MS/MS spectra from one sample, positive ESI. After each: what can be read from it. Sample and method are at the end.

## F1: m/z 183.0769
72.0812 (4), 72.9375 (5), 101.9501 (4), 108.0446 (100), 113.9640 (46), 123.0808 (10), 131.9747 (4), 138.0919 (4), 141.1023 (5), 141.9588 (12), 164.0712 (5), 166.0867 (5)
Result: Ion C8H11N2O3+, likely [M+H]+ of C8H10N2O3; structure open. Retention 1.5 min.
Peaks:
  108.0446 C6H6NO+

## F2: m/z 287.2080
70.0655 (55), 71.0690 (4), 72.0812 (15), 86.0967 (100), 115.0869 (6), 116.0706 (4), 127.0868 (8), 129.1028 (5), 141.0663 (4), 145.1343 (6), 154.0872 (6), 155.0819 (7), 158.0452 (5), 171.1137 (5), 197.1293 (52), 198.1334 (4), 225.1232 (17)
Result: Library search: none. Tentative formulas, best first: C13H27N4O3+, score 0.66. Top candidate: [M+H]+ of C13H26N4O3. Under C13H27N4O3+: fragment formulas: 197.1293 C10H17N2O2+, 171.1137 C8H15N2O2+, 155.0819 C7H11N2O2+, 154.0872 C8H12NO2+, 145.1343 C7H17N2O+, 141.0663 C6H9N2O2+, 129.1028 C6H13N2O+, 127.0868 C6H11N2O+, 116.0706 C5H10NO2+, 115.0869 C5H11N2O+, 86.0967 C5H12N+, 72.0812 C4H10N+, 70.0655 C4H8N+. Retention 1.4 min.

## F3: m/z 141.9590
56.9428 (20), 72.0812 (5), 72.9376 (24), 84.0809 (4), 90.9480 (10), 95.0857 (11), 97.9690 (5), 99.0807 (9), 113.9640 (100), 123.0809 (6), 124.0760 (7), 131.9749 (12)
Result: Probably not a sample metabolite as such: iron adduct ion, FeC3H4NO2+. Retention 1.4 min.

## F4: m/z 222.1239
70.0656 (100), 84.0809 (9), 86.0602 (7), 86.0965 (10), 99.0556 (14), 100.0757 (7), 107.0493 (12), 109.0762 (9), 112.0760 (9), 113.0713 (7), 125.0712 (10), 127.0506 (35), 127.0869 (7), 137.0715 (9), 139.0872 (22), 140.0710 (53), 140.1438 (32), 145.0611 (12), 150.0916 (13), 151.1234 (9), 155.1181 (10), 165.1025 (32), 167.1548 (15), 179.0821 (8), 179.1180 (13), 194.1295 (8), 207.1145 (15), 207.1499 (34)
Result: Best ion formula, uncertain: C11H16N3O2+. Retention 1.4 min.
Peaks:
  70.0656 C4H8N+
  84.0809 C5H10N+
  86.0602 C4H8NO+
  86.0965 C5H12N+
  99.0556 C4H7N2O+
  100.0757 C5H10NO+
  107.0493 C7H7O+
  109.0762 C6H9N2+
  112.0760 C6H10NO+
  113.0713 C5H9N2O+
  125.0712 C6H9N2O+
  127.0506 C5H7N2O2+
  127.0869 C6H11N2O+
  137.0715 C7H9N2O+
  139.0872 C7H11N2O+
  140.0710 C7H10NO2+
  150.0916 C9H12NO+
  151.1234 C9H15N2+
  155.1181 C8H15N2O+
  165.1025 C9H13N2O+
  179.0821 C9H11N2O2+
  179.1180 C10H15N2O+
  194.1295 C10H16N3O+

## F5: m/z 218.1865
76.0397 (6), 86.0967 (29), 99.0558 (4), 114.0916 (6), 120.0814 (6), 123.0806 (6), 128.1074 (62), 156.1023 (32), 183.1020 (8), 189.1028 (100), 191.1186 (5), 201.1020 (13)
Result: Best ion formula, uncertain: C10H24N3O2+. Much of the strong signal is not assigned to this ion. Retention 1.5 min.

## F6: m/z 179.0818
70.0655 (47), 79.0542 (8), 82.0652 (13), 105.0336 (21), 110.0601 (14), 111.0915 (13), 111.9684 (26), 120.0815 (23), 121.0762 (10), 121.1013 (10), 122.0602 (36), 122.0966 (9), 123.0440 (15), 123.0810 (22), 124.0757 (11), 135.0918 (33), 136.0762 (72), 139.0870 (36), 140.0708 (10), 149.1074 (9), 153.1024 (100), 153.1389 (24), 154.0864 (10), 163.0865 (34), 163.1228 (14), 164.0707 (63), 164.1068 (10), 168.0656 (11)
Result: Best ion formula, uncertain: C9H11N2O2+. This scan alone may not settle the call. Retention 1.4 min.
Peaks:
  70.0655 C4H8N+
  79.0542 C6H7+
  82.0652 C5H8N+
  105.0336 C7H5O+
  110.0601 C6H8NO+
  120.0815 C8H10N+
  121.0762 C7H9N2+
  122.0602 C7H8NO+
  123.0440 C7H7O2+
  124.0757 C7H10NO+
  135.0918 C8H11N2+
  136.0762 C8H10NO+
  140.0708 C7H10NO2+

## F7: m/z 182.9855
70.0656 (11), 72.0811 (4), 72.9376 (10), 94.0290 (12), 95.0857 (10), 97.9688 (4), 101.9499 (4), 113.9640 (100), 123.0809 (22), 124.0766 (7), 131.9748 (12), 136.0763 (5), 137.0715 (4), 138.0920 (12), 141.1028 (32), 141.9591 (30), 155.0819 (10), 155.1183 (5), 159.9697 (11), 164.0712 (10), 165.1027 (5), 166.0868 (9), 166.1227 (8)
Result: Probably not a sample metabolite as such: iron adduct ion, FeC5H7N2O2+. Retention 1.4 min.

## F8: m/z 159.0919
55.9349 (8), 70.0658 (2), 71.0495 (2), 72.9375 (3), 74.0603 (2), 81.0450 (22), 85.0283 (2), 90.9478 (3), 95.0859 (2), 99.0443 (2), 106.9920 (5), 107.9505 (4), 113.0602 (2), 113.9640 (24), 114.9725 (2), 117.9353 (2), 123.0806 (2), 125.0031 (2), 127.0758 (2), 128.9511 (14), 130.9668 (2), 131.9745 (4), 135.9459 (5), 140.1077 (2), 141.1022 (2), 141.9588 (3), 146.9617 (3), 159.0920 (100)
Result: Ion C10H11N2+, likely [M+H]+ of C10H10N2; structure open. Retention 1.5 min.

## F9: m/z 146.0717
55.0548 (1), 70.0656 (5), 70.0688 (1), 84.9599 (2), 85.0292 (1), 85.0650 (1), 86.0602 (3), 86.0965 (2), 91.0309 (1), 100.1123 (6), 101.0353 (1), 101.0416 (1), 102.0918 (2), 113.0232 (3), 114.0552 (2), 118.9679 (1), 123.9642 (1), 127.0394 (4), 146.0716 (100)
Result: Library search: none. No formula scored well. By mass alone: 86.0965 C5H12N+, 85.0650 C5H9O+, 70.0656 C4H8N+. Retention 1.5 min.

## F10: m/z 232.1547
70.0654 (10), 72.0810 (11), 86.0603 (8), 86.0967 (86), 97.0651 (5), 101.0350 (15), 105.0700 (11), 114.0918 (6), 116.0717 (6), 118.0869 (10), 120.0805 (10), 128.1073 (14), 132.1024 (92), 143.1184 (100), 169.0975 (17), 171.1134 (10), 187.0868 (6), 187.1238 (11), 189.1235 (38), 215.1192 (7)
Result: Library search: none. No formula scored well. Losses from the precursor: C6H10O4 to 86.0967. By mass alone: 171.1134 C8H15N2O2+, 132.1024 C6H14NO2+, 128.1073 C7H14NO+, 118.0869 C5H12NO2+, 114.0918 C6H12NO+, 86.0967 C5H12N+, 86.0603 C4H8NO+, 72.0810 C4H10N+, 70.0654 C4H8N+. Retention 1.5 min.

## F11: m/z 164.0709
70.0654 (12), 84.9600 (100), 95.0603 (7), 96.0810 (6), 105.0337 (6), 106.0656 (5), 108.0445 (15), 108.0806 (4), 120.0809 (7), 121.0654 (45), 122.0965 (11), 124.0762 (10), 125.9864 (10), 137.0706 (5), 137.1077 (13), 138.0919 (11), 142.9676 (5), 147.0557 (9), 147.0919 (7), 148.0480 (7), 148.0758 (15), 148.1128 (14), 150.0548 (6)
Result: Best ion formula, uncertain: C9H10NO2+. Much of the strong signal is not assigned to this ion. Retention 1.4 min.

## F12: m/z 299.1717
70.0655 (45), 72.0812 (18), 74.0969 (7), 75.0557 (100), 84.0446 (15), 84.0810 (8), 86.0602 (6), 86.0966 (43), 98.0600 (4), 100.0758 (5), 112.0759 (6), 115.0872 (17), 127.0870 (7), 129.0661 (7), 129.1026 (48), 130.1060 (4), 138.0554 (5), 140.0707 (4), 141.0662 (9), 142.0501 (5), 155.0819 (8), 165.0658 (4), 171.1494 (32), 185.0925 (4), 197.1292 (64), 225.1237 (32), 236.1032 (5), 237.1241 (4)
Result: Ion C13H23N4O4+, likely [M+H]+ of C13H22N4O4; structure open. Retention 1.4 min.
Peaks:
  70.0655 C4H8N+
  72.0812 C4H10N+
  74.0969 C4H12N+
  75.0557 C2H7N2O+
  84.0446 C4H6NO+
  84.0810 C5H10N+
  86.0602 C4H8NO+
  86.0966 C5H12N+
  98.0600 C5H8NO+
  100.0758 C5H10NO+
  112.0759 C6H10NO+
  115.0872 C5H11N2O+
  127.0870 C6H11N2O+
  129.0661 C5H9N2O2+
  129.1026 C6H13N2O+
  138.0554 C7H8NO2+
  140.0707 C7H10NO2+
  141.0662 C6H9N2O2+
  142.0501 C6H8NO3+
  155.0819 C7H11N2O2+
  165.0658 C8H9N2O2+
  171.1494 C9H19N2O+
  185.0925 C8H13N2O3+
  197.1292 C10H17N2O2+
  225.1237 C11H17N2O3+
  236.1032 C11H14N3O3+
  237.1241 C12H17N2O3+

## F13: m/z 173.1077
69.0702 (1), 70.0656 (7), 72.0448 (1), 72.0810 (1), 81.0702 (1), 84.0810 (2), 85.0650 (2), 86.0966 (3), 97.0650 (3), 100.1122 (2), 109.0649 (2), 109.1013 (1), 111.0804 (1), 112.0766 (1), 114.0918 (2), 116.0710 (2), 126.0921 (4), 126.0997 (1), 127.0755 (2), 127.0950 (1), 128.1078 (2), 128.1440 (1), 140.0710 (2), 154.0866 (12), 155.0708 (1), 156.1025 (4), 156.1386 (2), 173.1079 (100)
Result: Best ion formula, uncertain: C11H13N2+. This ion alone may not settle the call. Retention 1.4 min.

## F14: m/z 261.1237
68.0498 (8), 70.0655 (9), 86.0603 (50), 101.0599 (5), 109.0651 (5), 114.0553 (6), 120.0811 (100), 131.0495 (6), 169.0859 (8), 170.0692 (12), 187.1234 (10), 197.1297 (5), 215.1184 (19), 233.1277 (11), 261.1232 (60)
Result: Likely cyclo(-L-Phe-D-6-Hyp), O=C1C(Cc2ccccc2)N=C(O)C2(O)CCCN12 or a close isomer (C14H16N2O3, [M+H]+). Retention 1.5 min.
Candidates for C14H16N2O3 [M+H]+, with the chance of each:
  cyclo(Phe-4-Hyp), O=C1C(Cc2ccccc2)N=C(O)C2CC(O)CN12, p=0.30
  cyclo(-L-Phe-D-6-Hyp), O=C1C(Cc2ccccc2)N=C(O)C2(O)CCCN12, p=0.22
  O=C1NC(Cc2ccccc2)C(=O)N2CCC(O)C12, p=0.08
  3S-hydroxylcyclo(S-Pro-S-Phe), O=C1NC(Cc2ccccc2)C(=O)N2C(O)CCC12, p=0.06
  other, p=0.34
Peaks:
  68.0498 C4H6N+
  70.0655 C4H8N+
  86.0603 C4H8NO+
  101.0599 C5H9O2+
  109.0651 C7H9O+
  114.0553 C5H8NO2+
  120.0811 C8H10N+
  131.0495 C9H7O+
  169.0859 C9H13O3+
  170.0692 C7H10N2O3+•
  187.1234 C12H15N2+
  215.1184 C13H15N2O+
  261.1232 C14H17N2O3+ (precursor)

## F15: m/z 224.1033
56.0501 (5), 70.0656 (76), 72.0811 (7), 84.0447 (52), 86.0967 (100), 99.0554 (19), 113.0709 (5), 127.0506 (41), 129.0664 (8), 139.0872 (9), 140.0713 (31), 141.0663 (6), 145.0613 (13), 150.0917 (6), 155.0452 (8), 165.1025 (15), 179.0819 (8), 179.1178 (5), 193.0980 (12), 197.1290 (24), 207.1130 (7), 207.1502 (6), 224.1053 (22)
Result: The ion is C10H14N3O3+. Retention 1.5 min.
Peaks:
  56.0501 C3H6N+
  70.0656 C4H8N+
  72.0811 C4H10N+
  84.0447 C4H6NO+
  99.0554 C4H7N2O+
  113.0709 C5H9N2O+
  127.0506 C5H7N2O2+
  129.0664 C5H9N2O2+
  139.0872 C7H11N2O+
  140.0713 C7H10NO2+
  141.0663 C6H9N2O2+
  145.0613 C5H9N2O3+
  150.0917 C9H12NO+
  155.0452 C6H7N2O3+
  165.1025 C9H13N2O+
  179.0819 C9H11N2O2+
  224.1053 C10H14N3O3+ (precursor)

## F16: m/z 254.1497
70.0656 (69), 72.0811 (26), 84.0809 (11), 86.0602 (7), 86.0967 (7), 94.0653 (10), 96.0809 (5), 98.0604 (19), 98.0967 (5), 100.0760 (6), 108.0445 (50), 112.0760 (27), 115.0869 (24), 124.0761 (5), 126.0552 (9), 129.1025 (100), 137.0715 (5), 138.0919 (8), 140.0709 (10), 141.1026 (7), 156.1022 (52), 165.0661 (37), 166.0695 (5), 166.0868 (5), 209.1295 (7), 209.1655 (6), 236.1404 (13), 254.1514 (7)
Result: Best ion formula, uncertain: C12H20N3O3+. This scan alone may not settle the call. Retention 1.3 min.
Peaks:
  70.0656 C4H8N+
  72.0811 C4H10N+
  84.0809 C5H10N+
  86.0602 C4H8NO+
  86.0967 C5H12N+
  94.0653 C6H8N+
  96.0809 C6H10N+
  98.0604 C5H8NO+
  98.0967 C6H12N+
  100.0760 C5H10NO+
  108.0445 C6H6NO+
  112.0760 C6H10NO+
  115.0869 C5H11N2O+
  124.0761 C7H10NO+
  126.0552 C6H8NO2+
  129.1025 C6H13N2O+
  137.0715 C7H9N2O+
  138.0919 C8H12NO+
  140.0709 C7H10NO2+
  141.1026 C7H13N2O+
  156.1022 C8H14NO2+
  165.0661 C8H9N2O2+
  166.0868 C9H12NO2+
  209.1295 C11H17N2O2+
  236.1404 C12H18N3O2+
  254.1514 C12H20N3O3+ (precursor)

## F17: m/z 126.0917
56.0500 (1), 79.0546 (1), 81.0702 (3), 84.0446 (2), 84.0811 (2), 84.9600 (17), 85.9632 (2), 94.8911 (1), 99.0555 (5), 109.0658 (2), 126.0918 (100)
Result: Best ion formula, uncertain: C7H12NO+. Retention 1.4 min.

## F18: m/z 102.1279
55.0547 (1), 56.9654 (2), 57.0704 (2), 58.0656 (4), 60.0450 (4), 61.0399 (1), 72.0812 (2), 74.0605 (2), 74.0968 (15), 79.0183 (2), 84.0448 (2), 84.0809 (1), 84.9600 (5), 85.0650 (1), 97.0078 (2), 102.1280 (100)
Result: Likely Triethylamine, CCN(CC)CC (C6H15N, [M+H]+). Likely class: Organonitrogen compounds. Retention 1.6 min.
Candidates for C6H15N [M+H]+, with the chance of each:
  Triethylamine, CCN(CC)CC, p=0.73
  other, p=0.27
Peaks:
  55.0547 C4H7+
  57.0704 C4H9+
  58.0656 C3H8N+
  72.0812 C4H10N+
  74.0968 C4H12N+
  102.1280 C6H16N+ (precursor)

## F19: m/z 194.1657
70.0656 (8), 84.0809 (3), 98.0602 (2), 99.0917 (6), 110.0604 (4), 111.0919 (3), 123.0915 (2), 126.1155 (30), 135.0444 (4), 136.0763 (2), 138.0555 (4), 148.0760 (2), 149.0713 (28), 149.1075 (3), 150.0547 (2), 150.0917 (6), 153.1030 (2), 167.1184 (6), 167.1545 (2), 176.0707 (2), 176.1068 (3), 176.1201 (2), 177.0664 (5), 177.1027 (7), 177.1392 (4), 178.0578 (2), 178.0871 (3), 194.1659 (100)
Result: Best ion formula, uncertain: C11H20N3+. This ion alone may not settle the call. Retention 1.4 min.

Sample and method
Organism: Homo sapiens
Instrument: Q Exactive
Run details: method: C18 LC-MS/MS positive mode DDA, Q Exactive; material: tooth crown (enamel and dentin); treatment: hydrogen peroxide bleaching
Study: phase 3 300 human teeth samples
